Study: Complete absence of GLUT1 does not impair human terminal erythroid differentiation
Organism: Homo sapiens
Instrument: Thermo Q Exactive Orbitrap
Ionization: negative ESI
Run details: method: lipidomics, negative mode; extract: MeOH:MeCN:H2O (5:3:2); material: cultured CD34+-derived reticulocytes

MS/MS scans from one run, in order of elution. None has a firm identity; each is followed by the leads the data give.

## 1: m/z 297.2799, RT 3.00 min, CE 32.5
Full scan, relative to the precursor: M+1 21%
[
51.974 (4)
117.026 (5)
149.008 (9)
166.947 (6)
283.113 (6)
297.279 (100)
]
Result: Tentative composition C19H37O2-.

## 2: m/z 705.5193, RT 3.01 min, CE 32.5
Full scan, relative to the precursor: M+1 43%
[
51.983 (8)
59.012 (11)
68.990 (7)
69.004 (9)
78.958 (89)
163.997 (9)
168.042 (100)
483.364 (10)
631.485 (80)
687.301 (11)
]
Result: Ion formula C37H74N2O8P-; adduct and structure open.

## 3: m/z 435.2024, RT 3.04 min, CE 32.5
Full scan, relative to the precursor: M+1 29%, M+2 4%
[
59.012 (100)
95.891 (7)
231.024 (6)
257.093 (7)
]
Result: Ion C23H31O8-, likely [M-H]- of C23H32O8; structure open. Much of the strong signal is not assigned to this ion.

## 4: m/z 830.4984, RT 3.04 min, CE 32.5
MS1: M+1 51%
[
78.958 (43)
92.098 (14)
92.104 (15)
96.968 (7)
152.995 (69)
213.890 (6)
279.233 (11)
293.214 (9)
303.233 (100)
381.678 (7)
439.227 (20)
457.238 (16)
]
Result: Tentatively the lipid PS 38:5 (C44H76NO10P, [M+Na-2H]-). This ion alone may not settle the call. Estimated probability 0.55.
Fragment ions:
  279.233: C18H31O2-
  303.233: C20H31O2-
  439.227: C30H31O3-
  457.238: C26H36NO4P-•

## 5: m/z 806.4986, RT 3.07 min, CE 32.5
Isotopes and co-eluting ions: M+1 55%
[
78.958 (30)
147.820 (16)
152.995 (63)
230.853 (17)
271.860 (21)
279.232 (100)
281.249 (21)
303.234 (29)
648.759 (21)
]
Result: Probably PS 38:6, C44H74NO10P, as [M-H]-. A better scan would help confirm this. Estimated probability 0.89.
Fragment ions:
  152.995: C3H6O5P-
  279.232: C18H31O2-

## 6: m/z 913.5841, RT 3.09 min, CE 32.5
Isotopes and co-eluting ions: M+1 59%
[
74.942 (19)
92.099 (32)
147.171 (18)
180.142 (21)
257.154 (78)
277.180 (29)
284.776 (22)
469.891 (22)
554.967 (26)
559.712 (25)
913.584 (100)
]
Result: Tentative composition C49H86O13P-. A better scan would help confirm this.

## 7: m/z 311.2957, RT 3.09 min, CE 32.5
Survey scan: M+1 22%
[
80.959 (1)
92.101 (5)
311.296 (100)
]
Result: Ion formula C20H39O2-; adduct and structure open. A better scan would help confirm this.

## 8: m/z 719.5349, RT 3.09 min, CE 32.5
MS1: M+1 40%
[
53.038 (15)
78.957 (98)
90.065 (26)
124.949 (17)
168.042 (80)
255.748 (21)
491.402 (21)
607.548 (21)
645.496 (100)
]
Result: Tentative composition C38H76N2O8P-. A better scan would help confirm this.

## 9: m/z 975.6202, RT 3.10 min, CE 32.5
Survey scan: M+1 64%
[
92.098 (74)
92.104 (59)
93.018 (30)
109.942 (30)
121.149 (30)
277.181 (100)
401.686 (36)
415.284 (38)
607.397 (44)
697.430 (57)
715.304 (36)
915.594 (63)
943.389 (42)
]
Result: Tentative composition C58H87O12-. This ion alone may not settle the call.

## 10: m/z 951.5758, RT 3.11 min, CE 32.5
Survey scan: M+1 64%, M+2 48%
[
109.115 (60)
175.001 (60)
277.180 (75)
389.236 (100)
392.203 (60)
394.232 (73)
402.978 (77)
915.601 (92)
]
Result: Ion formula C56H84ClO10-; adduct and structure open. This ion alone may not settle the call.

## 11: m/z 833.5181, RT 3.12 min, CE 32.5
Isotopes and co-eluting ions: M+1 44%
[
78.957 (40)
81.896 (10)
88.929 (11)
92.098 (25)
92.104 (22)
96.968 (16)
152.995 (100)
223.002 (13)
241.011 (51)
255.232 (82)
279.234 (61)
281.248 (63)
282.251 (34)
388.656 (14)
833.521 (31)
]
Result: Probably PI 34:2, C43H79O13P, as [M-H]-. A better scan would help confirm this. Estimated probability 0.75.
Fragment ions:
  96.968: H2O4P-
  152.995: C3H6O5P-
  241.011: C6H10O8P-
  255.232: C16H31O2-
  281.248: C18H33O2-
  833.521: C43H78O13P- (precursor)

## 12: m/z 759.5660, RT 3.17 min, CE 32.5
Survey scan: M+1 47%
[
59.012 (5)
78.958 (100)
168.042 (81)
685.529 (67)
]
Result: Ion formula C41H80N2O8P-; adduct and structure open. Likely class: Sphingolipids. Estimated probability 1.00.
Fragment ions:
  168.042: C4H11NO4P-
  685.529: C38H74N2O6P-

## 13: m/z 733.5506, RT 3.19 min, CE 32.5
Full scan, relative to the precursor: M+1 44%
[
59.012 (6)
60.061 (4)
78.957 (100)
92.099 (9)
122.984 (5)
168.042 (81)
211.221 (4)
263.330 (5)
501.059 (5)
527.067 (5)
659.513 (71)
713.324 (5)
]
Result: Ion formula C39H78N2O8P-; adduct and structure open. Estimated probability 0.99.
Fragment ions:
  122.984: C2H4O4P-
  168.042: C4H11NO4P-
  659.513: C36H72N2O6P-

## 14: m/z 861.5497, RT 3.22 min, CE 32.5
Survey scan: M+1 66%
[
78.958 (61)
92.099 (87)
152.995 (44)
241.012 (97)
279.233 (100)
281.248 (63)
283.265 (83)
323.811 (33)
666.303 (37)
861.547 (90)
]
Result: Tentatively the lipid PS 42:7 (C48H80NO10P, [M-H]-). The selected precursor is its M+1 isotope peak. Estimated probability 0.51.

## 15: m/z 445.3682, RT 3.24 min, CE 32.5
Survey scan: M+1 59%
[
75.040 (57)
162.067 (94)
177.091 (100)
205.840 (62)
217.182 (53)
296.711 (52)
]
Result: Tentative composition C29H49O3-.

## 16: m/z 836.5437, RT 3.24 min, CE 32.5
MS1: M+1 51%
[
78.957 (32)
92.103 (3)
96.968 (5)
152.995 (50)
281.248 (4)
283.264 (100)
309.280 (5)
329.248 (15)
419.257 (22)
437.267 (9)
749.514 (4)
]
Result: Tentative composition C44H80NNaO10P-. This ion alone may not settle the call. Estimated probability 0.80.
Fragment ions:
  283.264: C18H35O2-
  329.248: C22H33O2-
  419.257: C28H35O3-

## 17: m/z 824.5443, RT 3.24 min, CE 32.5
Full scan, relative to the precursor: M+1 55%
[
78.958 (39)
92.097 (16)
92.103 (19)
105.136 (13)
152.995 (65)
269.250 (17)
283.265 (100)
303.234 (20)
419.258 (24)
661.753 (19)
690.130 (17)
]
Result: Tentative composition C43H80NNaO10P-. This ion alone may not settle the call.

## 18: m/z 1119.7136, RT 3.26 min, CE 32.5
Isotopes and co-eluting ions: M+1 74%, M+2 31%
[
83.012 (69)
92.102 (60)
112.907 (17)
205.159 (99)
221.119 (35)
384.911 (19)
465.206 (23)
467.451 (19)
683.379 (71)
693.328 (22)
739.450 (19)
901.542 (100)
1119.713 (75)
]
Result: Tentatively CC(C)(C)c1cc(CCC(=O)OC(OC(=O)CCc2cc(C(C)(C)C)c(O)c(C(C)(C)C)c2)(OC(=O)CCc2cc(C(C)(C)C)c(O)c(C(C)(C)C)c2)OC(=O)CCc2cc(C(C)(C)C)c(O)c(C(C)(C)C)c2)cc(C(C)(C)C)c1O or a related isomer (C69H100O12, [M-H]-). Likely class: Carboxylic acids and derivatives. Estimated probability 0.50.
Fragment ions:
  205.159: C14H21O-
  465.206: C31H29O4-
  683.379: C39H55O10-
  693.328: C39H49O11-
  901.542: C54H77O11-
  1119.713: C69H99O12- (precursor)
Structure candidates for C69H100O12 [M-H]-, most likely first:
  CC(C)(C)c1cc(CCC(=O)OC(OC(=O)CCc2cc(C(C)(C)C)c(O)c(C(C)(C)C)c2)(OC(=O)CCc2cc(C(C)(C)C)c(O)c(C(C)(C)C)c2)OC(=O)CCc2cc(C(C)(C)C)c(O)c(C(C)(C)C)c2)cc(C(C)(C)C)c1O, p=16%
  CC(C)(C)c1cc(CCC(=O)OCC(COC(=O)CCc2cc(C(C)(C)C)c(O)c(C(C)(C)C)c2)(COC(=O)CCc2cc(C(C)(C)C)c(O)c(C(C)(C)C)c2)COC(=O)CCc2cc(C(C)(C)C)c(O)c(C(C)(C)C)c2)ccc1O, p=10%
  none of these, p=74%

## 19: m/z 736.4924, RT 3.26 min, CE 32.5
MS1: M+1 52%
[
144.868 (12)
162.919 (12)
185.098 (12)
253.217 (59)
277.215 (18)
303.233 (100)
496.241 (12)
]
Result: Ion C41H71NO8P-, likely [M-H]- of C41H72NO8P; structure open. Likely class: Glycerophospholipids. A better scan would help confirm this. Estimated probability 0.86.
Fragment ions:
  253.217: C16H29O2-
  303.233: C20H31O2-
